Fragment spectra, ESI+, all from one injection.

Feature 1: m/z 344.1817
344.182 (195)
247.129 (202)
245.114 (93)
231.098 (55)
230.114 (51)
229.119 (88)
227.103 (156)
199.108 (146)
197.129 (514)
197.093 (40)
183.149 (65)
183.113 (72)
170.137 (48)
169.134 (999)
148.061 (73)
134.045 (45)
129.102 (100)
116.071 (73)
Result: [M+H]+ of C15H25N3O6; a weak lead is Pro-Val-Glu, CC(C)C(NC(=O)C1CCCN1)C(=O)NC(CCC(=O)O)C(=O)O or something close to it. Confidence 0.51. RT 0.6 min.
Peaks:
116.071 = C5H10NO2+
134.045 = C4H8NO4+
148.061 = C5H10NO4+
169.134 = C9H17N2O+
183.113 = C9H15N2O2+
183.149 = C10H19N2O+
197.093 = C9H13N2O3+
197.129 = C10H17N2O2+
199.108 = C9H15N2O3+
227.103 = C10H15N2O4+
229.119 = C10H17N2O4+
230.114 = C9H16N3O4+
231.098 = C9H15N2O5+
245.114 = C10H17N2O5+
247.129 = C10H19N2O5+
344.182 = precursor

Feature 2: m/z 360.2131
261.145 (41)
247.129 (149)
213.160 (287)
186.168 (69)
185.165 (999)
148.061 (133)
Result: C16H30N3O6+; most likely C16H29N3O6 as [M+H]+. No structure assigned. Class: Polypeptides. Confidence 1.00. RT 0.6 min.
Peaks:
148.061 = C5H10NO4+
185.165 = C10H21N2O+
213.160 = C11H21N2O2+
247.129 = C10H19N2O5+
261.145 = C11H21N2O5+
Possible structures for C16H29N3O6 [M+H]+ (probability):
Leu-Val-Glu, CC(C)CC(N)C(=O)NC(C(=O)NC(CCC(=O)O)C(=O)O)C(C)C (7%)
Ile-Val-Glu, CCC(C)C(N)C(=O)NC(C(=O)NC(CCC(=O)O)C(=O)O)C(C)C (5%)
something else (88%)

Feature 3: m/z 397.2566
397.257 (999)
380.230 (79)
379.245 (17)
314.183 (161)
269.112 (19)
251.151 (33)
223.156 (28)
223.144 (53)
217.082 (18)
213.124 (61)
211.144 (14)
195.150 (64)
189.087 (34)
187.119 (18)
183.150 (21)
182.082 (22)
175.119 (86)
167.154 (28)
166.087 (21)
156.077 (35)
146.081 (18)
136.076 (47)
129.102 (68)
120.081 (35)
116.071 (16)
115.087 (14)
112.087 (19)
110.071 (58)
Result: C18H33N6O4+; most likely C18H32N6O4 as [M+H]+. No structure assigned. Confidence 0.71. RT 0.6 min.
Peaks:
110.071 = C5H8N3+
112.087 = C5H10N3+
115.087 = C5H11N2O+
116.071 = C5H10NO2+
136.076 = C8H10NO+
146.081 = C6H12NO3+
156.077 = C6H10N3O2+
166.087 = C9H12NO2+
167.154 = C10H19N2+
175.119 = C6H15N4O2+
182.082 = C9H12NO3+
183.150 = C10H19N2O+
187.119 = C7H15N4O2+
189.087 = C7H13N2O4+
195.150 = C11H19N2O+
211.144 = C11H19N2O2+
213.124 = C10H17N2O3+
223.144 = C12H19N2O2+
223.156 = C11H19N4O+
251.151 = C12H19N4O2+
269.112 = C10H15N5O4+•
314.183 = C13H24N5O4+
379.245 = C18H31N6O3+
380.230 = C18H30N5O4+
397.257 = precursor

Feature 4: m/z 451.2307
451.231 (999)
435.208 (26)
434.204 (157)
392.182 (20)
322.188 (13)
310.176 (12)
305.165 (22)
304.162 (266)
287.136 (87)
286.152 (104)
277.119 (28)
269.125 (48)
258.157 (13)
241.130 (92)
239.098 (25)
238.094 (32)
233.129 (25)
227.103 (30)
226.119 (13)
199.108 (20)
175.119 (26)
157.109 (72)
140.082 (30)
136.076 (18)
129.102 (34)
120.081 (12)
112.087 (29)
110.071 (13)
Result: [M+H]+ of C20H30N6O6; a weak lead is Arg-Glu-Phe, NC(N)=NCCCC(N)C(=O)NC(CCC(=O)O)C(=O)NC(Cc1ccccc1)C(=O)O or something close to it. Confidence 0.52. RT 0.6 min.
Peaks:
110.071 = C5H8N3+
112.087 = C5H10N3+
136.076 = C8H10NO+
140.082 = C6H10N3O+
157.109 = C6H13N4O+
175.119 = C6H15N4O2+
199.108 = C9H15N2O3+
226.119 = C10H16N3O3+
227.103 = C10H15N2O4+
233.129 = C13H17N2O2+
238.094 = C9H12N5O3+
241.130 = C10H17N4O3+
258.157 = C10H20N5O3+
269.125 = C11H17N4O4+
277.119 = C14H17N2O4+
286.152 = C11H20N5O4+
287.136 = C11H19N4O5+
304.162 = C11H22N5O5+
310.176 = C15H24N3O4+
322.188 = C15H24N5O3+
392.182 = C19H26N3O6+
434.204 = C20H28N5O6+
451.231 = precursor
Possible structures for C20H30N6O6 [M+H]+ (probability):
Arg-Glu-Phe, NC(N)=NCCCC(N)C(=O)NC(CCC(=O)O)C(=O)NC(Cc1ccccc1)C(=O)O (22%)
something else (78%)

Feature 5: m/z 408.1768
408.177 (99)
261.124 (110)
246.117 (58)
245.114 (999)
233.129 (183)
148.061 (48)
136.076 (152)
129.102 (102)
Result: [M+H]+ of C19H25N3O7; a weak lead is Tyr-Pro-Glu, NC(Cc1ccc(O)cc1)C(=O)N1CCCC1C(=O)NC(CCC(=O)O)C(=O)O or something close to it. Confidence 0.52. RT 0.7 min.
Peaks:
136.076 = C8H10NO+
148.061 = C5H10NO4+
233.129 = C13H17N2O2+
245.114 = C10H17N2O5+
261.124 = C14H17N2O3+
408.177 = precursor
Possible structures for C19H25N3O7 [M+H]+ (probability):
Tyr-Pro-Glu, NC(Cc1ccc(O)cc1)C(=O)N1CCCC1C(=O)NC(CCC(=O)O)C(=O)O (34%)
something else (66%)

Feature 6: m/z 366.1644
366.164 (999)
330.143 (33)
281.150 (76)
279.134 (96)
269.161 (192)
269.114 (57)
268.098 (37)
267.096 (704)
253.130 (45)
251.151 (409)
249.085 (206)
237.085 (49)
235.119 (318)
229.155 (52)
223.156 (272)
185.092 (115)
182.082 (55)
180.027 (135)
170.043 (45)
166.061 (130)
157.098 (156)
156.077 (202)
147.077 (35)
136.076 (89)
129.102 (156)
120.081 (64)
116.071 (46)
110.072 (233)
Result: C15H25N3NaO6+; most likely C15H25N3O6 as [M+Na]+. No structure assigned. Confidence 0.82. RT 0.7 min.
Peaks:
110.072 = C5H8N3+
116.071 = C5H10NO2+
136.076 = C8H10NO+
147.077 = C5H11N2O3+
156.077 = C6H10N3O2+
157.098 = C7H13N2O2+
166.061 = C7H8N3O2+
170.043 = C5H9NNaO4+
180.027 = C6H7NNaO4+
182.082 = C9H12NO3+
185.092 = C8H13N2O3+
229.155 = C11H21N2O3+
237.085 = C9H14N2NaO4+
249.085 = C10H14N2NaO4+
267.096 = C10H16N2NaO5+
269.114 = C12H17N2O5+
279.134 = C14H19N2O4+
281.150 = C14H21N2O4+
366.164 = precursor
Possible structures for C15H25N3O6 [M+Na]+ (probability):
Pro-Glu-Val, CC(C)C(NC(=O)C(CCC(=O)O)NC(=O)C1CCCN1)C(=O)O (49%)
something else (51%)

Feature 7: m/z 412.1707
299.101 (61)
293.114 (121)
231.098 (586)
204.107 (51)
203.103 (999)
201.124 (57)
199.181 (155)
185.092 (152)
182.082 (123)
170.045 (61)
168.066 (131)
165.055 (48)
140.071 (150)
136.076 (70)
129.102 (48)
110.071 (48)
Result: [M+H]+ of C18H25N3O8; a weak lead is Thr-Glu-Tyr, CC(O)C(N)C(=O)NC(CCC(=O)O)C(=O)NC(Cc1ccc(O)cc1)C(=O)O or something close to it. Confidence 0.52. RT 0.8 min.
Peaks:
110.071 = C5H8N3+
136.076 = C8H10NO+
140.071 = C7H10NO2+
165.055 = C9H9O3+
168.066 = C8H10NO3+
170.045 = C7H8NO4+
182.082 = C9H12NO3+
185.092 = C8H13N2O3+
201.124 = C9H17N2O3+
203.103 = C8H15N2O4+
231.098 = C9H15N2O5+
293.114 = C14H17N2O5+
Possible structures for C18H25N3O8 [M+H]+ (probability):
Thr-Glu-Tyr, CC(O)C(N)C(=O)NC(CCC(=O)O)C(=O)NC(Cc1ccc(O)cc1)C(=O)O (25%)
something else (75%)

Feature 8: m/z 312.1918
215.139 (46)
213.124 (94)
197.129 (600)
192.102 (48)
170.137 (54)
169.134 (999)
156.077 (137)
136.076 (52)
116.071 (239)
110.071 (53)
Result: [M+H]+ of C15H25N3O4; a weak lead is Pro-Val-Pro, CC(C)C(NC(=O)C1CCCN1)C(=O)N1CCCC1C(=O)O or something close to it. Confidence 0.52. RT 0.9 min.
Peaks:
110.071 = C5H8N3+
116.071 = C5H10NO2+
136.076 = C8H10NO+
156.077 = C6H10N3O2+
169.134 = C9H17N2O+
192.102 = C11H14NO2+
197.129 = C10H17N2O2+
213.124 = C10H17N2O3+
215.139 = C10H19N2O3+
Possible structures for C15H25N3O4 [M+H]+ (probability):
Pro-Val-Pro, CC(C)C(NC(=O)C1CCCN1)C(=O)N1CCCC1C(=O)O (42%)
Val-pro-pro, CC(C)C(N)C(=O)N1CCCC1C(=O)N1CCCC1C(=O)O (11%)
something else (47%)

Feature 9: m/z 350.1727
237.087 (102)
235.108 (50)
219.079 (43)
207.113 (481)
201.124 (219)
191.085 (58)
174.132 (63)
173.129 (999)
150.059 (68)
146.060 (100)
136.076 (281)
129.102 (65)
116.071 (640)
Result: C14H28N3O5S+; most likely C14H27N3O5S as [M+H]+. No structure assigned. Confidence 0.86. RT 0.9 min.
Peaks:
116.071 = C5H10NO2+
136.076 = C8H10NO+
146.060 = C9H8NO+
150.059 = C5H12NO2S+
173.129 = C8H17N2O2+
191.085 = C7H15N2O2S+
201.124 = C9H17N2O3+
207.113 = C11H15N2O2+
219.079 = C8H15N2O3S+
235.108 = C12H15N2O3+
Possible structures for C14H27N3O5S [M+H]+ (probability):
Thr-Val-Met, CSCCC(NC(=O)C(NC(=O)C(N)C(C)O)C(C)C)C(=O)O (15%)
something else (85%)

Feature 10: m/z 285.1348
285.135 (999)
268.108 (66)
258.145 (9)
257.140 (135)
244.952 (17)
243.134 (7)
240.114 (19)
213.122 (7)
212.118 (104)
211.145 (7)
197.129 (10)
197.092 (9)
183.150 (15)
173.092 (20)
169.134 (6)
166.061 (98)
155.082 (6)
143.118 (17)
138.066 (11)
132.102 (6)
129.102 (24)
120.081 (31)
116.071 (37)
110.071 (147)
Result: [M+H]+ of C15H16N4O2; a weak lead is CYCLO(-HIS-PHE), O=C1NC(Cc2cnc[nH]2)C(=O)NC1Cc1ccccc1 or something close to it. Confidence 0.65. RT 0.9 min.
Peaks:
110.071 = C5H8N3+
116.071 = C5H10NO2+
138.066 = C6H8N3O+
155.082 = C7H11N2O2+
166.061 = C7H8N3O2+
212.118 = C13H14N3+
240.114 = C14H14N3O+
257.140 = C14H17N4O+
268.108 = C15H14N3O2+
285.135 = precursor
Possible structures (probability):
CYCLO(-HIS-PHE), O=C1NC(Cc2cnc[nH]2)C(=O)NC1Cc1ccccc1 as [M+H]+ (65%)
Phe-his, NC(Cc1ccccc1)C(=O)NC(Cc1cnc[nH]1)C(=O)O as [M+H-H2O]+ (7%)
something else (28%)

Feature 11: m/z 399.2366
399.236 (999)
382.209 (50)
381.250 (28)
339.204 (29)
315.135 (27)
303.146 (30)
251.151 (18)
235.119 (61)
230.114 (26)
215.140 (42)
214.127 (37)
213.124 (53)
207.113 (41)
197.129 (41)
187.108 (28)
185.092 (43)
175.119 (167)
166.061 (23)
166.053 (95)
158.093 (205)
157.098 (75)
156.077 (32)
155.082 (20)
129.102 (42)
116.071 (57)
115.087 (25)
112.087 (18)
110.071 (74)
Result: C17H31N6O5+; most likely C17H30N6O5 as [M+H]+. No structure assigned. This scan alone may not settle the call. Confidence 0.78. RT 0.9 min.
Peaks:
110.071 = C5H8N3+
112.087 = C5H10N3+
115.087 = C5H11N2O+
116.071 = C5H10NO2+
155.082 = C7H11N2O2+
156.077 = C6H10N3O2+
157.098 = C7H13N2O2+
158.093 = C6H12N3O2+
166.053 = C11H6N2+•
166.061 = C7H8N3O2+
175.119 = C6H15N4O2+
185.092 = C8H13N2O3+
187.108 = C8H15N2O3+
197.129 = C10H17N2O2+
207.113 = C11H15N2O2+
213.124 = C10H17N2O3+
215.140 = C10H19N2O3+
230.114 = C9H16N3O4+
235.119 = C11H15N4O2+
251.151 = C12H19N4O2+
303.146 = C15H19N4O3+
339.204 = C16H27N4O4+
382.209 = C17H28N5O5+
399.236 = precursor

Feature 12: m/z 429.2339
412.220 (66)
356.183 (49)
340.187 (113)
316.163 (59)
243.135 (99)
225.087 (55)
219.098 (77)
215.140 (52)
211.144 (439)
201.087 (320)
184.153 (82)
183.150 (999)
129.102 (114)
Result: C19H33N4O7+; most likely C19H32N4O7 as [M+H]+. No structure assigned. Confidence 0.72. RT 1.1 min.
Peaks:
183.150 = C10H19N2O+
201.087 = C8H13N2O4+
211.144 = C11H19N2O2+
215.140 = C10H19N2O3+
219.098 = C8H15N2O5+
225.087 = C10H13N2O4+
243.135 = C11H19N2O4+
340.187 = C16H26N3O5+
356.183 = C16H26N3O6+

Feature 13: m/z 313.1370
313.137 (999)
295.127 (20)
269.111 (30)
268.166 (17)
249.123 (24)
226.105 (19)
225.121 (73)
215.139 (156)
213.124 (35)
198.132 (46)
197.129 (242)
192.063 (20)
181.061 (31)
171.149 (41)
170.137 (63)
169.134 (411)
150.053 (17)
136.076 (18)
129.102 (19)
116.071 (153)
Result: C12H22N2NaO6+; most likely C12H22N2O6 as [M+Na]+. No structure assigned. This ion alone may not settle the call. Confidence 0.90. RT 1.1 min.
Peaks:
116.071 = C5H10NO2+
136.076 = C8H10NO+
150.053 = C6H9NNaO2+
169.134 = C9H17N2O+
171.149 = C9H19N2O+
192.063 = C8H11NNaO3+
197.129 = C10H17N2O2+
213.124 = C10H17N2O3+
215.139 = C10H19N2O3+
225.121 = C9H18N2NaO3+
226.105 = C9H17NNaO4+
269.111 = C10H18N2NaO5+
295.127 = C12H20N2NaO5+
313.137 = precursor

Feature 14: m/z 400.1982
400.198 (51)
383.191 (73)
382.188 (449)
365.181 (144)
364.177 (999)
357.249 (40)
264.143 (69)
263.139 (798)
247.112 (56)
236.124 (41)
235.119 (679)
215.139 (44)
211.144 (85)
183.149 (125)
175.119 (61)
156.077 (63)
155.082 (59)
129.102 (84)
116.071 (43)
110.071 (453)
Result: [M+H]+ of C20H25N5O4; a weak lead is NC(Cc1cnc[nH]1)C(=O)N1CCCC1C(=O)NC(Cc1ccccc1)C(=O)O or something close to it. Confidence 0.63. RT 1.1 min.
Peaks:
110.071 = C5H8N3+
116.071 = C5H10NO2+
155.082 = C7H11N2O2+
156.077 = C6H10N3O2+
175.119 = C6H15N4O2+
183.149 = C10H19N2O+
211.144 = C11H19N2O2+
215.139 = C10H19N2O3+
235.119 = C11H15N4O2+
263.139 = C14H19N2O3+
364.177 = C20H22N5O2+
382.188 = C20H24N5O3+
400.198 = precursor
Possible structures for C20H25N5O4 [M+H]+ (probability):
NC(Cc1cnc[nH]1)C(=O)N1CCCC1C(=O)NC(Cc1ccccc1)C(=O)O (63%)
something else (37%)

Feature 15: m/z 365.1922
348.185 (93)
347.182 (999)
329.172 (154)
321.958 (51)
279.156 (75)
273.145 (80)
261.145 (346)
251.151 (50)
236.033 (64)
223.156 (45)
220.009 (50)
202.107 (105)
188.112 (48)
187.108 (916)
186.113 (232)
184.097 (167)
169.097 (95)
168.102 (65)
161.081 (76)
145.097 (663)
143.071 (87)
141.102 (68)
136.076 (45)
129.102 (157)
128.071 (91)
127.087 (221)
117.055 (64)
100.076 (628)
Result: C15H29N2O8+; most likely C15H28N2O8 as [M+H]+. No structure assigned. This scan alone may not settle the call. Confidence 0.83. RT 1.2 min.
Peaks:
100.076 = C5H10NO+
117.055 = C5H9O3+
127.087 = C6H11N2O+
128.071 = C6H10NO2+
136.076 = C8H10NO+
141.102 = C7H13N2O+
143.071 = C7H11O3+
145.097 = C6H13N2O2+
161.081 = C7H13O4+
168.102 = C9H14NO2+
169.097 = C8H13N2O2+
184.097 = C9H14NO3+
186.113 = C9H16NO3+
187.108 = C8H15N2O3+
202.107 = C9H16NO4+
261.145 = C11H21N2O5+
273.145 = C12H21N2O5+
279.156 = C11H23N2O6+
329.172 = C15H25N2O6+
347.182 = C15H27N2O7+

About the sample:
Organism: Rhodococcus sp. OK270
Acquired on: Q Exactive
Extract: methanol-water (1:1)
Material: culture supernatant
Medium: R2A
Method: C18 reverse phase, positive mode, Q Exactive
Strain: Rhodococcus sp. OK270
Dataset: Populus trees 153 microbial isolates
